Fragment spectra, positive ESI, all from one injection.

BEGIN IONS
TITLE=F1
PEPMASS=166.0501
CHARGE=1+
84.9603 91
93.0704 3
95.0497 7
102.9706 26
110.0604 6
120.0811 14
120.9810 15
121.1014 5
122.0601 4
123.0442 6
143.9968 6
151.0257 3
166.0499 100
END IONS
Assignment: Probably not a sample metabolite as such: calcium adduct ion, CaC2H12N3O3+. Retention time: 172 s.

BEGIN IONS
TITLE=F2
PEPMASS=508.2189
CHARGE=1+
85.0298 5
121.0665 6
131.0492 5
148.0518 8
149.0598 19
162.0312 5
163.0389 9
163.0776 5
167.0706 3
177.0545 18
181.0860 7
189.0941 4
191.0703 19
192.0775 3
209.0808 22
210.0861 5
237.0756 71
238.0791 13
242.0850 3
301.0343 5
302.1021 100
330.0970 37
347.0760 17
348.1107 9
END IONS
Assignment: Tentative composition C25H34NO10+. Retention time: 166 s.
Assigned peaks: 131.0492: C9H7O+ | 149.0598: C9H9O2+ | 163.0389: C9H7O3+ | 177.0545: C10H9O3+ | 181.0860: C10H13O3+ | 191.0703: C11H11O3+ | 209.0808: C11H13O4+ | 237.0756: C12H13O5+ | 302.1021: C16H16NO5+ | 330.0970: C17H16NO6+ | 347.0760: C17H15O8+

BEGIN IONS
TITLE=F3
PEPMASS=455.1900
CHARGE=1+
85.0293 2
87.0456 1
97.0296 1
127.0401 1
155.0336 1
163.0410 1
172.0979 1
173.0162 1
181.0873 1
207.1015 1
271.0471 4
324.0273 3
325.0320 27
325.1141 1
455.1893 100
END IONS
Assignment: Tentative composition C20H32NaO10+. Another ion of the same compound would help confirm this. Retention time: 161 s.

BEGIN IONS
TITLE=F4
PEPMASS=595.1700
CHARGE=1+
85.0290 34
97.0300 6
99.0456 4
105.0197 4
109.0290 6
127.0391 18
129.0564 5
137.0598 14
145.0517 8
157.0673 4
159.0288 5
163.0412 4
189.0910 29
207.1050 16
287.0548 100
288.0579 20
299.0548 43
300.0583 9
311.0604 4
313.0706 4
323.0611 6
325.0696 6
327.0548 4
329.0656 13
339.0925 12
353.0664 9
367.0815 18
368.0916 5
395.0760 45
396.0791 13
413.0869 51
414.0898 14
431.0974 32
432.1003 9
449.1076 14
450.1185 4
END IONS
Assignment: Small ions: 127.0391 C6H7O3+, 109.0290 C6H5O2+, 85.0290 C4H5O2+. Retention time: 172 s.

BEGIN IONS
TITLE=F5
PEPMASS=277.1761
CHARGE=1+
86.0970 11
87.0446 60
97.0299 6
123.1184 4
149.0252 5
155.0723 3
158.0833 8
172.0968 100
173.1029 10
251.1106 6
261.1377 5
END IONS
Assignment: Tentative composition C12H25N2O5+. Retention time: 161 s.
Assigned peaks: 86.0970: C5H12N+ | 87.0446: C4H7O2+ | 172.0968: C8H14NO3+

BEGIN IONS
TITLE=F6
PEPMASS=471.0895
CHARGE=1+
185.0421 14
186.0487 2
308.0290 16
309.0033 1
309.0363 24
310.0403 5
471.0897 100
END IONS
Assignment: Likely Kaempferol-3-O-glucoside, O=c1c(OC2OC(CO)C(O)C(O)C2O)c(-c2ccc(O)cc2)oc2cc(O)cc(O)c12 or a close isomer (C21H20O11, [M+Na]+). Retention time: 164 s.
Ranked candidates for C21H20O11 [M+Na]+: Kaempferol-3-O-glucoside, O=c1c(OC2OC(CO)C(O)C(O)C2O)c(-c2ccc(O)cc2)oc2cc(O)cc(O)c12, p=82% | kaempferol 3-O-glucofuranoside, O=c1c(OC2OC(C(O)CO)C(O)C2O)c(-c2ccc(O)cc2)oc2cc(O)cc(O)c12, p=4% | something else, p=14%
Assigned peaks: 185.0421: C6H10NaO5+ | 308.0290: C15H9NaO6+• | 309.0363: C15H10NaO6+ | 471.0897: C21H20NaO11+ (precursor)

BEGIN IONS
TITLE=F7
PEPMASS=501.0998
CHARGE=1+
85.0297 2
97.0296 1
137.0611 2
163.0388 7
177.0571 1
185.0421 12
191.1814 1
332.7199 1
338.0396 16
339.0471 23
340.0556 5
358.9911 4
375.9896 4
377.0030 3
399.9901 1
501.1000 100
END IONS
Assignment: [M+Na]+ of C22H22O12; a weak lead is Isorhamnetin-3-O-glucoside, COc1cc(-c2oc3cc(O)cc(O)c3c(=O)c2OC2OC(CO)C(O)C(O)C2O)ccc1O or something close to it. Retention time: 166 s.
Ranked candidates for C22H22O12 [M+Na]+: Isorhamnetin-3-O-glucoside, COc1cc(-c2oc3cc(O)cc(O)c3c(=O)c2OC2OC(CO)C(O)C(O)C2O)ccc1O, p=61% | Rhamnetin 3-galactoside, COc1cc(O)c2c(=O)c(OC3OC(CO)C(O)C(O)C3O)c(-c3ccc(O)c(O)c3)oc2c1, p=20% | something else, p=19%
Assigned peaks: 163.0388: C9H7O3+ | 185.0421: C6H10NaO5+ | 338.0396: C16H11NaO7+• | 339.0471: C16H12NaO7+ | 340.0556: C16H13NaO7+• | 501.1000: C22H22NaO12+ (precursor)

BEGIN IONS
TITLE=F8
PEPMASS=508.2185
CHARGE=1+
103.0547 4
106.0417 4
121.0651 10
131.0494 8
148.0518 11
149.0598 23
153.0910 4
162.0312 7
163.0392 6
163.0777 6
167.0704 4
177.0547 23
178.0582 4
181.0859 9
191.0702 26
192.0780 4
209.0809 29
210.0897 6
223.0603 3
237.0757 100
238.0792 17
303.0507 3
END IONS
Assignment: Likely formula C25H30O10 ([M+NH4]+, ion C25H34NO10+). Retention time: 172 s.
Assigned peaks: 121.0651: C8H9O+ | 131.0494: C9H7O+ | 148.0518: C9H8O2+• | 149.0598: C9H9O2+ | 163.0392: C9H7O3+ | 177.0547: C10H9O3+ | 181.0859: C10H13O3+ | 191.0702: C11H11O3+ | 209.0809: C11H13O4+ | 237.0757: C12H13O5+

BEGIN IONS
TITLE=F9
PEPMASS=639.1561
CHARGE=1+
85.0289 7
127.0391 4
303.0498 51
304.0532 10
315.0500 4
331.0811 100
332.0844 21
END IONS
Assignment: Tentative composition C28H31O17+. Retention time: 167 s.
Assigned peaks: 85.0289: C4H5O2+ | 127.0391: C6H7O3+ | 303.0498: C15H11O7+ | 331.0811: C17H15O7+

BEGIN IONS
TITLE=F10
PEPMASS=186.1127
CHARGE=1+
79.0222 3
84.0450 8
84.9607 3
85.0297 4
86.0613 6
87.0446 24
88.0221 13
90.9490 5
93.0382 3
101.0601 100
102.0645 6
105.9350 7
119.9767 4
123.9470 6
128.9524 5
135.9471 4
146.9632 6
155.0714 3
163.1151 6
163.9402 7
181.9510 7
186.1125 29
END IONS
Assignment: Tentative composition C9H16NO3+. Retention time: 174 s.
Assigned peaks: 84.0450: C4H6NO+ | 87.0446: C4H7O2+ | 101.0601: C5H9O2+ | 186.1125: C9H16NO3+ (precursor)

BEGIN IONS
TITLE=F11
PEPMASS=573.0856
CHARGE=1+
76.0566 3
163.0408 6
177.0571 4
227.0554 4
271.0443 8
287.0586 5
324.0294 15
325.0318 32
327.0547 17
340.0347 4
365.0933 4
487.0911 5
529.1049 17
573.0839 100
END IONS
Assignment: [M+Na]+ of C24H22O15; a weak lead is Quercetin 3-O-malonylglucoside, O=C(O)CC(=O)OCC1OC(Oc2c(-c3ccc(O)c(O)c3)oc3cc(O)cc(O)c3c2=O)C(O)C(O)C1O or something close to it. Retention time: 166 s.
Ranked candidates for C24H22O15 [M+Na]+: Quercetin 3-O-malonylglucoside, O=C(O)CC(=O)OCC1OC(Oc2c(-c3ccc(O)c(O)c3)oc3cc(O)cc(O)c3c2=O)C(O)C(O)C1O, p=53% | O=C(O)CC(=O)OC1C(O)C(CO)OC(Oc2c(-c3ccc(O)c(O)c3)oc3cc(O)cc(O)c3c2=O)C1O, p=7% | O=C(O)CC(=O)OC1C(Oc2c(-c3ccc(O)c(O)c3)oc3cc(O)cc(O)c3c2=O)OC(CO)C(O)C1O, p=5% | something else, p=35%
Assigned peaks: 227.0554: C10H11O6+ | 325.0318: C15H10NaO7+ | 573.0839: C24H22NaO15+ (precursor)

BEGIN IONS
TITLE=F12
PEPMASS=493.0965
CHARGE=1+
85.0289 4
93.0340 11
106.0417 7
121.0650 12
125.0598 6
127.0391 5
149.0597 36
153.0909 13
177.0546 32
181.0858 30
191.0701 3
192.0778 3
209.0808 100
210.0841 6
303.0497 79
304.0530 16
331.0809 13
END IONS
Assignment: Likely formula C22H20O13 ([M+H]+, ion C22H21O13+). Retention time: 169 s.
Ranked candidates for C22H20O13 [M+H]+: O=COCC1OC(Oc2c(-c3ccc(O)c(O)c3)oc3cc(O)cc(O)c3c2=O)C(O)C(O)C1O (in silico), p=6% | O=CC1(Oc2c(-c3ccc(O)c(O)c3)oc3cc(O)cc(O)c3c2=O)OC(CO)C(O)C(O)C1O, p=4% | something else, p=90%
Assigned peaks: 93.0340: C6H5O+ | 121.0650: C8H9O+ | 125.0598: C7H9O2+ | 127.0391: C6H7O3+ | 149.0597: C9H9O2+ | 153.0909: C9H13O2+ | 177.0546: C10H9O3+ | 181.0858: C10H13O3+ | 209.0808: C11H13O4+ | 303.0497: C15H11O7+ | 331.0809: C17H15O7+

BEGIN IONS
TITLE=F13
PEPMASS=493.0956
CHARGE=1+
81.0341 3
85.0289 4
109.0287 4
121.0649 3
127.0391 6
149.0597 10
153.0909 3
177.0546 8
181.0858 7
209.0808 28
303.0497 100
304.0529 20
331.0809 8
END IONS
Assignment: Likely formula C22H20O13 ([M+H]+, ion C22H21O13+). Retention time: 163 s.
Ranked candidates for C22H20O13 [M+H]+: O=COCC1OC(Oc2c(-c3ccc(O)c(O)c3)oc3cc(O)cc(O)c3c2=O)C(O)C(O)C1O (in silico), p=6% | O=CC1(Oc2c(-c3ccc(O)c(O)c3)oc3cc(O)cc(O)c3c2=O)OC(CO)C(O)C(O)C1O, p=4% | something else, p=90%
Assigned peaks: 127.0391: C6H7O3+ | 149.0597: C9H9O2+ | 177.0546: C10H9O3+ | 181.0858: C10H13O3+ | 209.0808: C11H13O4+ | 303.0497: C15H11O7+ | 331.0809: C17H15O7+

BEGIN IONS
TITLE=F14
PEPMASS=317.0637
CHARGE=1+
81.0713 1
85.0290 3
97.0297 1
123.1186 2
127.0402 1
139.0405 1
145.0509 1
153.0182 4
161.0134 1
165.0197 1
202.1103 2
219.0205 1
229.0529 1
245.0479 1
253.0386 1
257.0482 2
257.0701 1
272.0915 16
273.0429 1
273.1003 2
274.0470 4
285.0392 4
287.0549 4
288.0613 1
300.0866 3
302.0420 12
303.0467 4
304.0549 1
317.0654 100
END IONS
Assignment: Composition C16H13O7+; not identified further. Class: Flavonoids. Retention time: 164 s.
Assigned peaks: 85.0290: C4H5O2+ | 153.0182: C7H5O4+ | 274.0470: C14H10O6+• | 285.0392: C15H9O6+ | 287.0549: C15H11O6+ | 302.0420: C15H10O7+• | 317.0654: C16H13O7+ (precursor)

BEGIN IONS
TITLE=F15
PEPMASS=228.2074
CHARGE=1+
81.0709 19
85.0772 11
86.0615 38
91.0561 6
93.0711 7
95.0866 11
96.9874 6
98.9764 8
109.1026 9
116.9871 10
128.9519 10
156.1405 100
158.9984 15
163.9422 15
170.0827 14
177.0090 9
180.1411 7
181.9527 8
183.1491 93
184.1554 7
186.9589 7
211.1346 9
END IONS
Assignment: Tentative composition C12H26N3O+. This scan alone may not settle the call. Retention time: 171 s.

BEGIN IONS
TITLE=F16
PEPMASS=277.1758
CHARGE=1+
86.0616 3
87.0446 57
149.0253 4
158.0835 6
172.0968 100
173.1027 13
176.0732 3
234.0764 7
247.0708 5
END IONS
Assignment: Tentative composition C12H25N2O5+. Retention time: 173 s.
Assigned peaks: 87.0446: C4H7O2+ | 172.0968: C8H14NO3+

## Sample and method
Organism or sample type: Zea mays
Mass spectrometer: Q-Exactive
This injection: method: Q-Exactive LC-MS/MS; health: healthy
Title: 3D-Maize I
MassIVE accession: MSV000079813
